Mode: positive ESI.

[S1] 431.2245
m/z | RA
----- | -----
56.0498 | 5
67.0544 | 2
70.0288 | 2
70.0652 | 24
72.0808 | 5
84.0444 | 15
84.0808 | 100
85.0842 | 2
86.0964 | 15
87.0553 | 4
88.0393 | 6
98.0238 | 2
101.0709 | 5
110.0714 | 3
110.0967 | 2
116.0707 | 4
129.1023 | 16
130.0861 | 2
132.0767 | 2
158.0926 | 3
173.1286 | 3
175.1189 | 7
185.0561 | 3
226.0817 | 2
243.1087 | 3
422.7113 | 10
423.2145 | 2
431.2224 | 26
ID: Fragments with one fitting formula: 129.1023 C6H13N2O+, 88.0393 C3H6NO2+, 86.0964 C5H12N+, 84.0808 C5H10N+, 84.0444 C4H6NO+, 70.0652 C4H8N+. Often a marker: 84.0808 (lysine or pipecolate immonium), 70.0652 (proline immonium); isomers are possible. It comes off at 34 s.

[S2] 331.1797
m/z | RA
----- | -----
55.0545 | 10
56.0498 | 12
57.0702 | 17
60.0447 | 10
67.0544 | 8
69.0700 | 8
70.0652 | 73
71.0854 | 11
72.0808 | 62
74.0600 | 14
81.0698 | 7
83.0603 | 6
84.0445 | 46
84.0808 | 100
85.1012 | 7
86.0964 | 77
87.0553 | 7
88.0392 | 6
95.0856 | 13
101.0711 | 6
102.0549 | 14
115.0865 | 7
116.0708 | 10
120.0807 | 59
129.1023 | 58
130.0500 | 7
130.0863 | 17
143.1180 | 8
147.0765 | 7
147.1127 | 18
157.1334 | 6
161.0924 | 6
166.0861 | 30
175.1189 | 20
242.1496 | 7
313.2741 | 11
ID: Formula candidates: C14H27N4O3S+, score 0.54. If right, neutral C14H26N4O3S, [M+H]+. If C14H27N4O3S+: fragment formulas: 242.1496 C11H20N3O3+, 175.1189 C6H15N4O2+, 166.0861 C9H12NO2+, 161.0924 C6H13N2O3+, 157.1334 C8H17N2O+, 147.1127 C6H15N2O2+, 147.0765 C5H11N2O3+, 143.1180 C7H15N2O+, 130.0863 C6H12NO2+, 130.0500 C5H8NO3+, 129.1023 C6H13N2O+, 120.0807 C8H10N+, 116.0708 C5H10NO2+, 115.0865 C5H11N2O+, 102.0549 C4H8NO2+, 101.0711 C4H9N2O+, 95.0856 C7H11+, 88.0392 C3H6NO2+, 87.0553 C3H7N2O+, 86.0964 C5H12N+, 85.1012 C6H13+, 84.0808 C5H10N+, 84.0445 C4H6NO+, 83.0603 C4H7N2+, 81.0698 C6H9+, 74.0600 C3H8NO+, 72.0808 C4H10N+, 71.0854 C5H11+, 70.0652 C4H8N+, 69.0700 C5H9+, 67.0544 C5H7+, 60.0447 C2H6NO+, 57.0702 C4H9+, 56.0498 C3H6N+, 55.0545 C4H7+. It comes off at 38 s.

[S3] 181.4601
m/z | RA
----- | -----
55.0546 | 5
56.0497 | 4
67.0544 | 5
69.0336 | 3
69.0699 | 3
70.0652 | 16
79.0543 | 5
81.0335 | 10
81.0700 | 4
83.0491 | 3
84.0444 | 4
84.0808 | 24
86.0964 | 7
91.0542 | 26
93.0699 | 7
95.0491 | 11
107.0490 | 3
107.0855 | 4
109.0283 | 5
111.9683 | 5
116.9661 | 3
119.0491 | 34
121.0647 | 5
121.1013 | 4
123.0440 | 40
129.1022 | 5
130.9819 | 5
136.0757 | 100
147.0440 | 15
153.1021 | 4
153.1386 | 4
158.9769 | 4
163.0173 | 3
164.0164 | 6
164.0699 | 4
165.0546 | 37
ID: Not annotated. It comes off at 47 s.

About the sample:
Organism or sample type: Mus musculus
Instrument: Q Exactive
Treatment: Trypanosoma cruzi infection
Distance from anus: 15 cm
Health: Chagas disease
Material: small intestine tissue
Method: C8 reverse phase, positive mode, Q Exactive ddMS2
Setting: ileum
Time: 89 days post infection
Title: Mice GIMap Small-Intestine Positive
Repository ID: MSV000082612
